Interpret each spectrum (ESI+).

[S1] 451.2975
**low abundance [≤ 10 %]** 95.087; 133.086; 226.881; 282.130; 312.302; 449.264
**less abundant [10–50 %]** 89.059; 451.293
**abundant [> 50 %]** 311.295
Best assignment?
Fragments with one fitting formula: 95.087 C7H11+, 89.059 C4H9O2+. tR 9.1 min.

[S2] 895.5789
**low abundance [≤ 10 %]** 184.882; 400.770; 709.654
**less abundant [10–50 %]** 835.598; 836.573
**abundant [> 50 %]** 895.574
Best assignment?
Ion formula probably C44H88KO15+. Another ion of the same compound would help confirm this. tR 9.1 min.

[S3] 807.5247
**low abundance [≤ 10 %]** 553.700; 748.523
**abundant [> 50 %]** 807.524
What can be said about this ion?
Composition C40H80KO13+; not identified further. Another ion of the same compound would help confirm this. tR 9.2 min.

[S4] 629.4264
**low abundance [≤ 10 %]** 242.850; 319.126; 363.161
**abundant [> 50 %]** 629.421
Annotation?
Ion formula probably C32H62NaO10+. A better scan would help confirm this. tR 9.3 min.

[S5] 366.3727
**low abundance [≤ 10 %]** 95.083; 130.119; 145.013; 285.299; 345.297
**less abundant [10–50 %]** 102.093 [C5H12NO+]; 366.371 [precursor]
**abundant [> 50 %]** 284.294 [C18H38NO+]
What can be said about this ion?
Likely N-cyclohexyloctadecanamide, CCCCCCCCCCCCCCCCCC(=O)NC1CCCCC1 or a close isomer (C24H47NO, [M+H]+). Estimated probability 0.77. tR 10.1 min.
Ranked candidates for C24H47NO [M+H]+: N-cyclohexyloctadecanamide, CCCCCCCCCCCCCCCCCC(=O)NC1CCCCC1: 77% | something else: 23%

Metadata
MS platform: maXis
Sample: setting: bioreactor; time: 0 h; treatment: Glycocholic acid
Project: Bile Acid Bioreactor Samples
